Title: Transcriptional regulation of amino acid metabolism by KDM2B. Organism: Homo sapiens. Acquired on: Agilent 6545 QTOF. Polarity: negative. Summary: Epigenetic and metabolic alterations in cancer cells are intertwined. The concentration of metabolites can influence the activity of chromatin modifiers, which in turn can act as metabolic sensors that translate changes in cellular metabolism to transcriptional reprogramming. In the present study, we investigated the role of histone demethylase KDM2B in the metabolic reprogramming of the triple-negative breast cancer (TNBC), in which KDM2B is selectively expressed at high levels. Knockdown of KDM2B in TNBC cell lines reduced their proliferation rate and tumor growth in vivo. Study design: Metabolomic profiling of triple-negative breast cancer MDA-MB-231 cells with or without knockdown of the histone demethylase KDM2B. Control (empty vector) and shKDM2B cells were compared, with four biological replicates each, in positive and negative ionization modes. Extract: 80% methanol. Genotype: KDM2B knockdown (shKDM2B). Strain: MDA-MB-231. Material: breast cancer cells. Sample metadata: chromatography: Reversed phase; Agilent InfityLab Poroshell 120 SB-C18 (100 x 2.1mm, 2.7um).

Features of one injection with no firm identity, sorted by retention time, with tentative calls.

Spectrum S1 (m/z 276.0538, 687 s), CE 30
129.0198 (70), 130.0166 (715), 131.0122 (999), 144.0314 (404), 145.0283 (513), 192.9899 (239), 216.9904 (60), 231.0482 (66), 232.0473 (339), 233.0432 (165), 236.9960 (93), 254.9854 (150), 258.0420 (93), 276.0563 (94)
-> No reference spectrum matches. Candidate ion formulas, none certain: C13H11ClN3O2- (50% of fragment height).

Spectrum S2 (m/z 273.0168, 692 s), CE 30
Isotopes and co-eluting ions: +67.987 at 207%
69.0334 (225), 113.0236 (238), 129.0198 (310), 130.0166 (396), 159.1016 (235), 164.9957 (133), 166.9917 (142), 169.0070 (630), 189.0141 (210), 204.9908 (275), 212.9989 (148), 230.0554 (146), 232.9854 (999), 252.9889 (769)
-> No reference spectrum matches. No confident formula.

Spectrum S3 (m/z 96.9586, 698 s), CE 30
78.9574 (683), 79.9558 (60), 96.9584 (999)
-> Likely inorganic or metal-containing ion. Confidence 0.65.

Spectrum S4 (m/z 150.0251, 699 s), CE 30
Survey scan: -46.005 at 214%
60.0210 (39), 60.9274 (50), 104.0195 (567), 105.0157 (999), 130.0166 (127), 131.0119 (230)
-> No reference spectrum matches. No confident formula. Precursor loses HF to 130.0166, CH2O2 to 104.0195.

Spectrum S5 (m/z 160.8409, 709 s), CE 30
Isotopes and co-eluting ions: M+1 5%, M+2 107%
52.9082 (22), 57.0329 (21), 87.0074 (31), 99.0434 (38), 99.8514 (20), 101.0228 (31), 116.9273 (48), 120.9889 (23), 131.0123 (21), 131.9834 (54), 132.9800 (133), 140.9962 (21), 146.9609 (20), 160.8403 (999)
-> Likely inorganic or metal-containing ion. A better scan would help confirm this. Confidence 0.78.

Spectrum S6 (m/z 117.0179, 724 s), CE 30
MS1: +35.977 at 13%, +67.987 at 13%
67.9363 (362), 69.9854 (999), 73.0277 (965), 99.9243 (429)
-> Likely inorganic or metal-containing ion. Confidence 0.80.

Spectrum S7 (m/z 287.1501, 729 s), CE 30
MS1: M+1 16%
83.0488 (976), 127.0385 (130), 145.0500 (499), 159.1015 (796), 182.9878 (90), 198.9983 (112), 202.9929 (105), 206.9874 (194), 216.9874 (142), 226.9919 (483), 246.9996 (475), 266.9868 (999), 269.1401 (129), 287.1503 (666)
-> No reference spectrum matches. No confident formula.

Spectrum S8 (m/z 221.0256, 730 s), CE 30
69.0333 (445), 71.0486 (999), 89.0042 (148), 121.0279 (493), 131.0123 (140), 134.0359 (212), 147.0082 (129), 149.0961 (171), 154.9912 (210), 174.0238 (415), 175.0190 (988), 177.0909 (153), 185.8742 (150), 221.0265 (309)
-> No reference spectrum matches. No confident formula. Precursor loses CH2O2 to 175.0190.

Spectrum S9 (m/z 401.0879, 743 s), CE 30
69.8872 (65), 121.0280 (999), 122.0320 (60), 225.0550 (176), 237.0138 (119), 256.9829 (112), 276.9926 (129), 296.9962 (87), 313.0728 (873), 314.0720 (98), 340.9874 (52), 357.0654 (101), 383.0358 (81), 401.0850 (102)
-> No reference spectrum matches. Candidate ion formulas, none certain: C18H17ClF3N2O3- (56% of fragment height). Precursor loses C6H8O6 to 225.0550.

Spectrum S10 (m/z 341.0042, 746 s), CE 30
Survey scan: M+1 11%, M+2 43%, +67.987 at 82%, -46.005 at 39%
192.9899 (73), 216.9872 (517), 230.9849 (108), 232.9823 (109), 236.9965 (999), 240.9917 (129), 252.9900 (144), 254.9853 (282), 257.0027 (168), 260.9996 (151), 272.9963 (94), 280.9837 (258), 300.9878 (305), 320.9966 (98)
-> Likely metal adduct ion. Confidence 0.52.

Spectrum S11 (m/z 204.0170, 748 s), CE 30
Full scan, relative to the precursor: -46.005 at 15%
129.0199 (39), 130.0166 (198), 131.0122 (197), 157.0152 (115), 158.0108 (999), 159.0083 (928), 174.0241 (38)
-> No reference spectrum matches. No confident formula. Precursor loses CH2O2 to 158.0108, C2H2O3 to 130.0166.

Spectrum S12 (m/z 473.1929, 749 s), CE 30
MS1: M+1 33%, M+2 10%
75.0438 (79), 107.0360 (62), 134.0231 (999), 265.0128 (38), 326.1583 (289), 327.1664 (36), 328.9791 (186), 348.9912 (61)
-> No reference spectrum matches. Candidate ion formulas, none certain: C24H29N2O8- (45% of fragment height). Top candidate: [M-H]- of C24H30N2O8. Under C24H29N2O8-: main product ions: 326.1583 C16H24NO6-, 134.0231 C7H4NO2-, 75.0438 C3H7O2-.

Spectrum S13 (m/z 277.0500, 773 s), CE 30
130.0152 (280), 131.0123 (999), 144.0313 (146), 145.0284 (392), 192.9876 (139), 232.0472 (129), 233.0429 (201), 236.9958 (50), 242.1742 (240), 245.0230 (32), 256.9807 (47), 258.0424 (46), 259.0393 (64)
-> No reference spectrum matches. Candidate ion formulas, none certain: C9H13N2O6S- (44% of fragment height); C12H10ClN4O2- (44% of fragment height). Top candidate: [M-H]- of C9H14N2O6S.

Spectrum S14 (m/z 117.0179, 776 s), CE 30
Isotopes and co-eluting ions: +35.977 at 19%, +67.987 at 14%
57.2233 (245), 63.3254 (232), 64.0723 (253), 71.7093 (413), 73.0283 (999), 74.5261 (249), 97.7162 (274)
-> Likely inorganic or metal-containing ion. A better scan would help confirm this. Confidence 0.78.

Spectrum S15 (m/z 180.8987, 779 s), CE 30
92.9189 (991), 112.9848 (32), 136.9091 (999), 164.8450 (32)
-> Likely inorganic or metal-containing ion. Confidence 0.80.

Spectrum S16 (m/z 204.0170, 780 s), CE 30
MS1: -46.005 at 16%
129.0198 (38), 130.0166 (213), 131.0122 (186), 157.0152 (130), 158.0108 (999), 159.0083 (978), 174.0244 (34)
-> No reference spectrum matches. No confident formula. Precursor loses CH2O2 to 158.0108, C2H2O3 to 130.0166.

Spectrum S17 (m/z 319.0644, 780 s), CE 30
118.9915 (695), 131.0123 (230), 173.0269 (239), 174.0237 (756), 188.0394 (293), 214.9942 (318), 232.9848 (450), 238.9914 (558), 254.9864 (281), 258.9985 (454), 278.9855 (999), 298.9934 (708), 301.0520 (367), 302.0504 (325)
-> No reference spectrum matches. No confident formula. Precursor loses H2O to 301.0520.

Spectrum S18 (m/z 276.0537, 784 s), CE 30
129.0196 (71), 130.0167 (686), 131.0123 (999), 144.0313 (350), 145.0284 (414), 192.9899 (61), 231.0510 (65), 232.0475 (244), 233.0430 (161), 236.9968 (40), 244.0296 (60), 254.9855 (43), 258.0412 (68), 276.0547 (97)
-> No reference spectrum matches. Candidate ion formulas, none certain: C13H11ClN3O2- (50% of fragment height).

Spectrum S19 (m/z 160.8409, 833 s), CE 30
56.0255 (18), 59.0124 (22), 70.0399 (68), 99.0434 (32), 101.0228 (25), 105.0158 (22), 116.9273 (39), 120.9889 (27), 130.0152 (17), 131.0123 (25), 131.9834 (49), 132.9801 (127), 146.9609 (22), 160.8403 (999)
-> Likely inorganic or metal-containing ion. A better scan would help confirm this. Confidence 0.78.

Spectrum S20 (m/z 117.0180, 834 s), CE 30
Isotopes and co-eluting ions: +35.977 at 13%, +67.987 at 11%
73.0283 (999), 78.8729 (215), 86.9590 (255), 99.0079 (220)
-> Likely inorganic or metal-containing ion. A better scan would help confirm this. Confidence 0.78.

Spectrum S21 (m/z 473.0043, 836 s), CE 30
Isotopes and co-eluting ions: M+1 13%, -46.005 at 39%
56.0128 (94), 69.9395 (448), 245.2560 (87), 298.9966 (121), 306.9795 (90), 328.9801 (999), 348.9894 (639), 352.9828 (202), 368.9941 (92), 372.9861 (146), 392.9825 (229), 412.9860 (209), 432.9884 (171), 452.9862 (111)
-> Likely metal adduct ion. Confidence 0.57.

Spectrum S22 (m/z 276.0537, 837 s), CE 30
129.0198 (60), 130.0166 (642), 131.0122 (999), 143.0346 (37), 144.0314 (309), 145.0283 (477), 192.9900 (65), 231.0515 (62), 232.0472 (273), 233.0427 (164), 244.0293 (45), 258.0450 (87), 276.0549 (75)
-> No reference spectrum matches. Candidate ion formulas, none certain: C13H11ClN3O2- (53% of fragment height).

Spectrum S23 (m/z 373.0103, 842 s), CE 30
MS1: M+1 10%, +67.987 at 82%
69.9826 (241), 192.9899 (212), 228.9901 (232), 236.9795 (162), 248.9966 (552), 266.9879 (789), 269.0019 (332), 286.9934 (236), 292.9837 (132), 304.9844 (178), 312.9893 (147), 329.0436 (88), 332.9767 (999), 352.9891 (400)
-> Likely metal adduct ion. Confidence 0.61.

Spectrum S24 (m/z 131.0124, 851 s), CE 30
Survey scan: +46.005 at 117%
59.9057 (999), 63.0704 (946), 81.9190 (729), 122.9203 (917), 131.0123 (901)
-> Likely inorganic or metal-containing ion. Confidence 0.65.

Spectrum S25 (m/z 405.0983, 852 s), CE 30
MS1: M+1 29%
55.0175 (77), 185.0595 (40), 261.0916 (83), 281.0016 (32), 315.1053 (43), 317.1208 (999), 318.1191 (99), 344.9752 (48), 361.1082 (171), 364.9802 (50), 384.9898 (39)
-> Best ion formula, uncertain: C23H17O7-.

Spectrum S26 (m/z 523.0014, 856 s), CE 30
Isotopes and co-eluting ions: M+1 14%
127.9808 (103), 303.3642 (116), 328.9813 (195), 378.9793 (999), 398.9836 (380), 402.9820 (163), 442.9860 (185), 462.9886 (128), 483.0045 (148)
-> Likely inorganic or metal-containing ion. Confidence 0.80.

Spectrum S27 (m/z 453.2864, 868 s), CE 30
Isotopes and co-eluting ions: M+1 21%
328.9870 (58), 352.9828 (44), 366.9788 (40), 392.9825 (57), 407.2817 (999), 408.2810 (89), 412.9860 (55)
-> Best ion formula, uncertain: C25H41O7-.

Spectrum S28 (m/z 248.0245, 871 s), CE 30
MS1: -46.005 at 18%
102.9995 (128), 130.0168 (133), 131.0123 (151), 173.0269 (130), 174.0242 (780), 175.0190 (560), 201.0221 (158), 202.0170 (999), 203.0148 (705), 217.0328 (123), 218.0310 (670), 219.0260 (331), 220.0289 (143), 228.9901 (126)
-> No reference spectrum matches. No confident formula. Precursor loses CH2O2 to 202.0170.

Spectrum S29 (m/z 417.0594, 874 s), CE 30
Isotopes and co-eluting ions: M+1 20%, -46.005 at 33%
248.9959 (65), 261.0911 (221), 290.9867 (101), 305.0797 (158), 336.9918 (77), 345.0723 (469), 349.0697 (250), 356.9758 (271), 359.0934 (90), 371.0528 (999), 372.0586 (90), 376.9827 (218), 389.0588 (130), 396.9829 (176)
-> Best ion formula, uncertain: C21H14NaO8-. Another ion of the same compound would help confirm this.
